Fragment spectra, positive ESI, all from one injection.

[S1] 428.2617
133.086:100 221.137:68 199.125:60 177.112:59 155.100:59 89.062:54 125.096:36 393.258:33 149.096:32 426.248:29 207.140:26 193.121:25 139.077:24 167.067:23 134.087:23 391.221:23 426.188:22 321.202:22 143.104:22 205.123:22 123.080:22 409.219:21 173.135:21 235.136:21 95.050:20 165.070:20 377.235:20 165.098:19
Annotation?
Small ions: 133.086 C6H13O3+, 125.096 C8H13O+, 95.050 C6H7O+. Elutes at 211 s.

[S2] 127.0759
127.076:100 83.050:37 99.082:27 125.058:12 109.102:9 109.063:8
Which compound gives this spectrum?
Ion formula probably C7H11O2+. This scan alone may not settle the call. Elutes at 221 s.

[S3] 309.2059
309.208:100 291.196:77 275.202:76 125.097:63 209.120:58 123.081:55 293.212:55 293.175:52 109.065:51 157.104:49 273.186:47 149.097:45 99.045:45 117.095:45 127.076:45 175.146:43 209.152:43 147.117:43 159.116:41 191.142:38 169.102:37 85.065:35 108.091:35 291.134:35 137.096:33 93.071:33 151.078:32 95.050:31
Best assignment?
Mass differences fit H2O to 291.196. Assigned ions: 291.196 C18H27O3+, 125.097 C8H13O+, 123.081 C8H11O+. Composition C18H29O4+; not identified further. Elutes at 212 s.

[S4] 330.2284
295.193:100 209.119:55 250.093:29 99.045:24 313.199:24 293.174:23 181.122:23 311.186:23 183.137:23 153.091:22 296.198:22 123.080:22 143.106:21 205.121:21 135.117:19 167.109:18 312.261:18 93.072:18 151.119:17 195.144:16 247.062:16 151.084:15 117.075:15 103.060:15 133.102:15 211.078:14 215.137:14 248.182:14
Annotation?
Ion formula probably C17H32NO5+. Elutes at 245 s.

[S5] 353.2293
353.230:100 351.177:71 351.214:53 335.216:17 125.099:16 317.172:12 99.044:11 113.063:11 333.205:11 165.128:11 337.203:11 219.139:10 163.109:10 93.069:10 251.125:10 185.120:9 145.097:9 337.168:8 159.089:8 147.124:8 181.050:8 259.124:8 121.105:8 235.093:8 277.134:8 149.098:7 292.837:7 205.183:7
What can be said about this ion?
Small ions: 147.124 C5H15N4O+. Elutes at 210 s.

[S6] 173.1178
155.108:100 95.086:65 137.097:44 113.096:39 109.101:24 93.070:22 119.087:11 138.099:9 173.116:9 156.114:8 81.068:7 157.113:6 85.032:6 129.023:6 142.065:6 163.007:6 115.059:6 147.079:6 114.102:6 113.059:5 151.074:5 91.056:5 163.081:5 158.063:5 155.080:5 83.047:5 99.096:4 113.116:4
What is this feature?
Mass differences fit H2O to 155.108, 2 H2O to 137.097, C2H4O2 to 113.096, CH2O2 + H2O to 109.101. Likely formula C9H16O3 ([M+H]+, ion C9H17O3+). This scan alone may not settle the call. Estimated probability 0.75. Elutes at 227 s.

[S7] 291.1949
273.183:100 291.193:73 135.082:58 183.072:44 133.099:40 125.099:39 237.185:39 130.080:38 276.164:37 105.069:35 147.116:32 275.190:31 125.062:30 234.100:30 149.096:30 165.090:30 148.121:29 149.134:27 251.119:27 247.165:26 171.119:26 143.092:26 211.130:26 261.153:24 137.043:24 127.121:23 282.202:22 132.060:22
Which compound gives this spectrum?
Mass differences fit H2O to 273.183. Small ions: 143.092 C5H11N4O+. Elutes at 231 s.

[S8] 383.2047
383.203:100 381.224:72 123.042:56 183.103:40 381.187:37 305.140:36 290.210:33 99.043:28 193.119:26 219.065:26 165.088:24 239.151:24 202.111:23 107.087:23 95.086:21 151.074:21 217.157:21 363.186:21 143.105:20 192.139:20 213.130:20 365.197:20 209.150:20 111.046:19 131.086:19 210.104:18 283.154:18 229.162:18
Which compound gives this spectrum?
Small ions: 131.086 C10H11+, 95.086 C7H11+. Elutes at 227 s.

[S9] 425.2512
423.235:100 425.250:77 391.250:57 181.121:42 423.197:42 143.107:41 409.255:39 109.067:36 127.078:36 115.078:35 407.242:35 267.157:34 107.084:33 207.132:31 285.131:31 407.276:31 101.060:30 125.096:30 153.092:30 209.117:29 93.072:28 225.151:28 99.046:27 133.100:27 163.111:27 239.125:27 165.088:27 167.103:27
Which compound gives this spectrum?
Mass differences fit H2O to 407.242. Small ions: 143.107 C8H15O2+. Elutes at 242 s.

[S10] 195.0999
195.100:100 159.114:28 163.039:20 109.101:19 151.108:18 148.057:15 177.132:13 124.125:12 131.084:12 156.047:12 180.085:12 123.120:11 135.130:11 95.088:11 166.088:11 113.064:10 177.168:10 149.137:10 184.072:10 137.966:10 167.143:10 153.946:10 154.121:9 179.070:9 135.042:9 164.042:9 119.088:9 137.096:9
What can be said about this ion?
Mass differences fit CH2O2 + H2O to 131.084. Small ions: 109.101 C8H13+. Elutes at 236 s.

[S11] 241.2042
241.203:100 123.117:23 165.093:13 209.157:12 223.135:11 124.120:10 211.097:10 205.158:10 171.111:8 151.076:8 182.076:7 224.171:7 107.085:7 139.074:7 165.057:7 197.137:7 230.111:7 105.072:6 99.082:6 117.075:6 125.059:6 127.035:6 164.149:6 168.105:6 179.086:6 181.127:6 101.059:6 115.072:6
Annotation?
No annotation. Elutes at 241 s.

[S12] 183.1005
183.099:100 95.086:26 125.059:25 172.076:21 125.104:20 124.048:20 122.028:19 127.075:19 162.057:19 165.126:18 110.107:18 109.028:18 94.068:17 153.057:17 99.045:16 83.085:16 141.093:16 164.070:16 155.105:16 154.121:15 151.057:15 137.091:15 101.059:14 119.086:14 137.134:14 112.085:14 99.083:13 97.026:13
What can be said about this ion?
Mass differences fit CO to 155.105. Small ions: 119.086 C9H11+, 95.086 C7H11+, 83.085 C6H11+. Elutes at 228 s.

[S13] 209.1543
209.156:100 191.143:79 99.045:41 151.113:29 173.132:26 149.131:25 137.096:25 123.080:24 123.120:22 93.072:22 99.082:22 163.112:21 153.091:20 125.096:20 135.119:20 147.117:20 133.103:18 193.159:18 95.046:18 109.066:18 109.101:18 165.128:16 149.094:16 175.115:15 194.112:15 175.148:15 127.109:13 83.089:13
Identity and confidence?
Mass differences fit H2O to 191.143, 2 H2O to 173.132, C2H6O to 163.112, C4H8 to 153.091. Small ions: 151.113 C10H15O+, 147.117 C11H15+, 99.045 C5H7O2+. Ranked ion formulas (unconfirmed): C13H21O2+ (63% of fragment height). Elutes at 230 s.

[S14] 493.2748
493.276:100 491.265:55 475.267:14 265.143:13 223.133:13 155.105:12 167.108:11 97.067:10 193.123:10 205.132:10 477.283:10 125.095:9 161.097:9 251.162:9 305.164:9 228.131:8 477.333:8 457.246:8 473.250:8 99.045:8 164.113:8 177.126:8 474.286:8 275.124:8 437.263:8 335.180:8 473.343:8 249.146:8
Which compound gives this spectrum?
Small ions: 99.045 C5H7O2+. Elutes at 244 s.

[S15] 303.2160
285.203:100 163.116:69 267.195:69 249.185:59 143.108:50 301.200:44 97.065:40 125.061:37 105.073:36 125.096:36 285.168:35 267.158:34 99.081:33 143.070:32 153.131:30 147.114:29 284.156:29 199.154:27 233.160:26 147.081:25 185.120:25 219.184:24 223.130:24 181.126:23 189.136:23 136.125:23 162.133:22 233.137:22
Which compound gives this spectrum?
Mass differences fit 2 H2O to 267.195, 3 H2O to 249.185. Small ions: 143.108 C8H15O2+, 99.081 C6H11O+. Elutes at 213 s.

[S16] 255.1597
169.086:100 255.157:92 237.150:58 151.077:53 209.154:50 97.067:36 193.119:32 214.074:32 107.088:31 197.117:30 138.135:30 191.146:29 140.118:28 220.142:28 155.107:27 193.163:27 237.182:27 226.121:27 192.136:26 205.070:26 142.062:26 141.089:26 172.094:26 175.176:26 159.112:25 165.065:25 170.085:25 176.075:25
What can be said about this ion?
Mass differences fit CH2O2 to 209.154. Fragment formulas: 209.154 C13H21O2+, 169.086 C9H13O3+. Ion formula probably C14H23O4+. Much of the strong signal is not assigned to this ion. Elutes at 221 s.

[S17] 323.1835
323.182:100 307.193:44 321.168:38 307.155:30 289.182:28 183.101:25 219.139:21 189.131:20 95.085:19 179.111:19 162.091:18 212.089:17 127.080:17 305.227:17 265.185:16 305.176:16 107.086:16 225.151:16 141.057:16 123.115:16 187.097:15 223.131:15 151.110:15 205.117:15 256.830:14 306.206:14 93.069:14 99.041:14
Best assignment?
Small ions: 107.086 C8H11+, 95.085 C7H11+. Elutes at 220 s.

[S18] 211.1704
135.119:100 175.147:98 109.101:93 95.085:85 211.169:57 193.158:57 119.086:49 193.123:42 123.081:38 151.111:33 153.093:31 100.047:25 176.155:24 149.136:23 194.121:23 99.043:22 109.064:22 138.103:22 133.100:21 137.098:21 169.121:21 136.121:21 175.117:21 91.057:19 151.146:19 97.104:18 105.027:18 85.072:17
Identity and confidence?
Composition C13H23O2+; not identified further. This scan alone may not settle the call. Elutes at 204 s.

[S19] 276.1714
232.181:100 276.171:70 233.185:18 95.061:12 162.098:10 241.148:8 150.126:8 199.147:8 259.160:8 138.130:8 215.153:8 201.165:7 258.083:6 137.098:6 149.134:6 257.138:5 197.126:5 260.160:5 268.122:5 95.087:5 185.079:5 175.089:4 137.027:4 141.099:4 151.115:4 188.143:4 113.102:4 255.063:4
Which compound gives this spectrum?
Mass differences fit CO2 to 232.181. Peaks explained: 232.181 C14H22N3+, 188.143 C13H18N+, 95.061 C5H7N2+. Ion formula probably C15H22N3O2+. Estimated probability 0.54. Elutes at 208 s.

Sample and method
Sample origin: Homo sapiens
Mass spectrometer: maXis
Preparation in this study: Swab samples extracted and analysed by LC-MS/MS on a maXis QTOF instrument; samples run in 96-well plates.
Sample: material: skin of right hand
Data set: Amazon skin and environmental samples
Tags: Amazon, skin, environment
